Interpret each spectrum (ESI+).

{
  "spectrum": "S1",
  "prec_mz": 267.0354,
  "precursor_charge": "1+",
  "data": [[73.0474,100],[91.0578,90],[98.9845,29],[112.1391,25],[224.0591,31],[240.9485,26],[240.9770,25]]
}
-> Reads as siloxane background ion. RT 1.8 min.

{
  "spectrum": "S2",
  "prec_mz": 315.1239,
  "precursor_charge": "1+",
  "data": [[79.0880,2],[145.0761,13,"C9H9N2+"],[171.0553,100,"C10H7N2O+"],[187.1124,3],[273.3349,2],[315.1240,15,"C19H15N4O+ precursor"]]
}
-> C19H15N4O+; most likely C19H14N4O as [M+H]+. No structure assigned. RT 1.8 min.
Candidates for C19H14N4O [M+H]+, with the chance of each: 1,3-di(quinolin-6-yl)urea, O=C(Nc1ccc2ncccc2c1)Nc1ccc2ncccc2c1 (0.27); 1,3-di(quinolin-8-yl)urea, O=C(Nc1cccc2cccnc12)Nc1cccc2cccnc12 (0.07); 1,3-di(isoquinolin-5-yl)urea, O=C(Nc1cccc2cnccc12)Nc1cccc2cnccc12 (0.04); 1,3-di(quinolin-5-yl)urea, O=C(Nc1cccc2ncccc12)Nc1cccc2ncccc12 (0.03); something else (0.59)

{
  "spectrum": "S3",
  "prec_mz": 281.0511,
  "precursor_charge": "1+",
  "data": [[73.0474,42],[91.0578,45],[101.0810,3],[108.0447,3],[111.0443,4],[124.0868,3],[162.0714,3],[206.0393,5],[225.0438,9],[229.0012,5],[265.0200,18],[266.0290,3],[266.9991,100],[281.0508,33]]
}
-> Reads as siloxane background ion. RT 1.9 min.

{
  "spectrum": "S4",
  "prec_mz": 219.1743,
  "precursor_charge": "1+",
  "data": [[53.0393,5,"C4H5+"],[83.0493,3,"C5H7O+"],[95.0495,3,"C6H7O+"],[121.1011,4,"C9H13+"],[141.0008,10],[149.0425,4],[172.9935,6],[194.9434,6],[195.9427,4],[203.1425,18,"C14H19O+"],[219.1742,100,"C15H23O+ precursor"]]
}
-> Best ion formula, uncertain: C15H23O+. RT 2.1 min.
Candidates for C15H22O [M+H]+, with the chance of each: Curlone, C=C1C=CC(C(C)CC(=O)C=C(C)C)CC1 (0.10); Turmerone, CC(C)=CC(=O)CC(C)C1=CCC(C)=CC1 (0.03); something else (0.87)

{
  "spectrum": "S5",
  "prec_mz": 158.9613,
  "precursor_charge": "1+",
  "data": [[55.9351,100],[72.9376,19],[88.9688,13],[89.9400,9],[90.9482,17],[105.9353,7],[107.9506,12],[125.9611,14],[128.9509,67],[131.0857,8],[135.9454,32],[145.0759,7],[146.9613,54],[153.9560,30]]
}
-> Reads as inorganic or metal-containing ion. RT 2.1 min.

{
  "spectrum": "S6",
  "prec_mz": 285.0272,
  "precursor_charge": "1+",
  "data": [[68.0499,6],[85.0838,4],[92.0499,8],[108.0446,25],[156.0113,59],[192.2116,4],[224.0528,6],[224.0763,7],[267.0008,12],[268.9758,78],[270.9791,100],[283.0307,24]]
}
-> Reads as inorganic or metal-containing ion. RT 2.1 min.

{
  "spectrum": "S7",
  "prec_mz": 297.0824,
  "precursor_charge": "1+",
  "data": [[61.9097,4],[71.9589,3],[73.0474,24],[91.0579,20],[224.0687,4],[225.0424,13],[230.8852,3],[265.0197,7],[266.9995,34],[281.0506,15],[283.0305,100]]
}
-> Likely iron adduct ion: FeC10H25O4S+. RT 2.1 min.

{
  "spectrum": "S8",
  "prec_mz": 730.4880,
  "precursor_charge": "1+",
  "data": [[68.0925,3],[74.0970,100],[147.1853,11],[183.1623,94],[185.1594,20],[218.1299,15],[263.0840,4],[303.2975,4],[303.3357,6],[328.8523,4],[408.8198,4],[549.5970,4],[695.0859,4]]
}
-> Low-mass fragments fit 74.0970 C4H12N+. Formula candidates: C42H68NO9+, score 0.37. RT 2.4 min.

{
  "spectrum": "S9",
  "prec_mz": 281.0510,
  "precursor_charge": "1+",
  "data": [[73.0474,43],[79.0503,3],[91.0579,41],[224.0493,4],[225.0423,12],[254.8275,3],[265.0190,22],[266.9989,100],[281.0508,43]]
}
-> Reads as siloxane background ion. RT 2.4 min.

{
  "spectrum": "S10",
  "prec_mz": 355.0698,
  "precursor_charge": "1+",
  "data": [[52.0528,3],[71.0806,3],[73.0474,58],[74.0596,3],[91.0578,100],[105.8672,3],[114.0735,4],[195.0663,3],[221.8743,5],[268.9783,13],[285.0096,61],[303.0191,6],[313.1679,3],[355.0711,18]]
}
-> Reads as siloxane background ion. RT 2.5 min.

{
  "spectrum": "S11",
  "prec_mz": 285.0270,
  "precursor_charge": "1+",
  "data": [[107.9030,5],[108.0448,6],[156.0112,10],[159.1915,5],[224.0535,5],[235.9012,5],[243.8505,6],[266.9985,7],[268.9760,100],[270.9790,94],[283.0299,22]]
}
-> Reads as inorganic or metal-containing ion. RT 2.5 min.

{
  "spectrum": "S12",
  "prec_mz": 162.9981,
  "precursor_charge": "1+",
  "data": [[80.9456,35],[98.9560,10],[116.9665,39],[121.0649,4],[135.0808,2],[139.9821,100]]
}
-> Reads as inorganic or metal-containing ion. RT 2.6 min.

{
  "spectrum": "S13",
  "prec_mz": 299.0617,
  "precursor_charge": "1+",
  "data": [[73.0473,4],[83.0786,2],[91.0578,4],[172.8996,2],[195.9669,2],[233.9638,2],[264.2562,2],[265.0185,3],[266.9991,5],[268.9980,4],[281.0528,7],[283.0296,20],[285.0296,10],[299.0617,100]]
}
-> Reads as metal adduct ion. RT 2.7 min.

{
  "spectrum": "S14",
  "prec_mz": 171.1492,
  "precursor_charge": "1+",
  "data": [[55.0549,10,"C4H7+"],[72.0450,92,"C3H6NO+"],[82.9335,6],[83.0860,23,"C6H11+"],[88.9527,4],[89.0714,100,"C3H9N2O+"],[125.0964,2],[141.9703,18],[147.9448,5],[147.9569,4],[148.9767,3],[171.1492,95,"C9H19N2O+ precursor"]]
}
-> C9H19N2O+; most likely C9H18N2O as [M+H]+. No structure assigned. RT 2.7 min.
Candidates for C9H18N2O [M+H]+, with the chance of each: 3-Cyclohexyl-1,1-dimethylurea, CN(C)C(=O)NC1CCCCC1 (0.28); something else (0.72)

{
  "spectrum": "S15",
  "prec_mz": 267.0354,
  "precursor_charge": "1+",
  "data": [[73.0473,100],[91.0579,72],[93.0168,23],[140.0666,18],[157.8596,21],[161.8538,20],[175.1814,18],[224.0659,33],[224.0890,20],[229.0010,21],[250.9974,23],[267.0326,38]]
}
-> Reads as siloxane background ion. RT 2.8 min.

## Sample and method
Instrument: Q Exactive HF
Study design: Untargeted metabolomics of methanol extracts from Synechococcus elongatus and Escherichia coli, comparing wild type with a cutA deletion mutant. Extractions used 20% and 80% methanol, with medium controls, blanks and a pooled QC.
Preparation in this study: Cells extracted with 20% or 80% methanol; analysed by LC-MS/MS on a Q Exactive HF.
This injection: run type: pooled QC
Project: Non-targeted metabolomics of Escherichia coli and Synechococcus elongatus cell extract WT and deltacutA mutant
